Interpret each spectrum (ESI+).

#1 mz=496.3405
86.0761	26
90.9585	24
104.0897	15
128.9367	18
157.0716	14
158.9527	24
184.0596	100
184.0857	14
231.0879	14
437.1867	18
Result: Tentative composition C24H51NO7P+. Much of the strong signal is not assigned to this ion. Retention 6.1 min.

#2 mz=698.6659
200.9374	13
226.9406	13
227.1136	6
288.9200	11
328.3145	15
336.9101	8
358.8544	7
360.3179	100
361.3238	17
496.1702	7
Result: Tentative composition C43H88NO5+. A better scan would help confirm this. Much of the strong signal is not assigned to this ion. Retention 6.2 min.

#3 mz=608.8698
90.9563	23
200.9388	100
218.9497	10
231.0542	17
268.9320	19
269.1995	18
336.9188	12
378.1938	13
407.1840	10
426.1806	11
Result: Likely inorganic or metal-containing ion. A better scan would help confirm this. (p = 0.54). Retention 6.3 min.

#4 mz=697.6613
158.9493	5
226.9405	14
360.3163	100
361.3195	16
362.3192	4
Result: Ion formula C44H86N2NaO2+; adduct and structure open. A better scan would help confirm this. Retention 6.5 min.

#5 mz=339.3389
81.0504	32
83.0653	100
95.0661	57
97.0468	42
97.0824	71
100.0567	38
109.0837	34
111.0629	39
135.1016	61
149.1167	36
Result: Tentative composition C21H43N2O+. A better scan would help confirm this. Much of the strong signal is not assigned to this ion. Retention 6.6 min.

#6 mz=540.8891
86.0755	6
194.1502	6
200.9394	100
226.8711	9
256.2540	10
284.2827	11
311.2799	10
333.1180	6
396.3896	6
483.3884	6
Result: Likely inorganic or metal-containing ion. A better scan would help confirm this. (p = 0.75). Retention 6.6 min.

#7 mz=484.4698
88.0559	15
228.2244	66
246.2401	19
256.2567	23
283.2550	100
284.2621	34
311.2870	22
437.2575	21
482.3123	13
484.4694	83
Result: Ion formula C30H62NO3+; adduct and structure open. A better scan would help confirm this. Much of the strong signal is not assigned to this ion. Retention 6.6 min.

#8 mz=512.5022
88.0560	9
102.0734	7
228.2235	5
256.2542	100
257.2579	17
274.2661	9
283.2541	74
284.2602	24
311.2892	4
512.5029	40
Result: Tentative composition C32H66NO3+. A better scan would help confirm this. Much of the strong signal is not assigned to this ion. Retention 6.7 min.

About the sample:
Mass spectrometer: maXis
Preparation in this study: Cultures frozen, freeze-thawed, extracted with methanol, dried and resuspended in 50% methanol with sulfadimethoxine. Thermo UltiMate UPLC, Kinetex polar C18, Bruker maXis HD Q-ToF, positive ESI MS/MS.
Run type: medium control
Strain: Parabacteroides sp. 31_2
Medium: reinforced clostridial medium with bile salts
Time: 72 h anaerobic incubation
Method: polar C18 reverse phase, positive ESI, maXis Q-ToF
Extract: methanol
Study: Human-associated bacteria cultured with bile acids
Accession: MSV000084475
